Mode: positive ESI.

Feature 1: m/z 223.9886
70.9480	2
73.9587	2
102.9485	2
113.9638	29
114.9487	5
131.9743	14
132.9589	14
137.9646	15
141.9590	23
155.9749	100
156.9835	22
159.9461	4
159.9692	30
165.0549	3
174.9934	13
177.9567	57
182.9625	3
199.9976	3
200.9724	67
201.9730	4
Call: Likely inorganic or metal-containing ion. Retention time: 7.0 min.

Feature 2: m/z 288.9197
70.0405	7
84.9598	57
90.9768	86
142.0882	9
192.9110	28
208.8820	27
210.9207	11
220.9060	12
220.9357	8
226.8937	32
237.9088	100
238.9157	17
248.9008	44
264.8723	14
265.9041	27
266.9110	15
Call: Likely inorganic or metal-containing ion. Retention time: 7.0 min.

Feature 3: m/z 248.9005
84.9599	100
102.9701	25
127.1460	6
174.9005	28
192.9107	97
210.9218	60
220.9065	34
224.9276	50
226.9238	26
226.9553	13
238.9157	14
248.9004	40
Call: Likely inorganic or metal-containing ion. Retention time: 7.0 min.

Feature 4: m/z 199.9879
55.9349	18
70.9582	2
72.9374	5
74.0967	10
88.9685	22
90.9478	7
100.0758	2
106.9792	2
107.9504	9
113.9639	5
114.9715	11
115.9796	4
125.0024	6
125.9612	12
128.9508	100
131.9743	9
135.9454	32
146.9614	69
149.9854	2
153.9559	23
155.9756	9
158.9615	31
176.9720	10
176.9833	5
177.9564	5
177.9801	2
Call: Likely inorganic or metal-containing ion. Retention time: 6.9 min.

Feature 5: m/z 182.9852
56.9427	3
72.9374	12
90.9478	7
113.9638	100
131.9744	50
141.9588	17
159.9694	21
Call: Likely inorganic or metal-containing ion. Retention time: 7.0 min.

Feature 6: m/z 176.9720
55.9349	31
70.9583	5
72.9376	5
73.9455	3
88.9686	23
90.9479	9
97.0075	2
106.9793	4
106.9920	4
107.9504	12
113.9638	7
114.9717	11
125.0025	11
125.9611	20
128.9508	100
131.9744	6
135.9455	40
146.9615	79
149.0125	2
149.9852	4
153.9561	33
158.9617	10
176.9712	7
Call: Likely inorganic or metal-containing ion. Retention time: 7.0 min.

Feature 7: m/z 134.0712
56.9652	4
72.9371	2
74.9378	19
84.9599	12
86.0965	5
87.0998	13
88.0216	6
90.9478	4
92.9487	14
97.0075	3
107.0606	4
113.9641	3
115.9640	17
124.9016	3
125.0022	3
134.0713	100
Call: The ion is C7H8N3+. This scan alone may not settle the call. Retention time: 6.9 min.

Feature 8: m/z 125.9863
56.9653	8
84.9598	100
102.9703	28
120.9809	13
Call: Likely calcium adduct ion: CaC3H4NO2+. Retention time: 7.0 min.
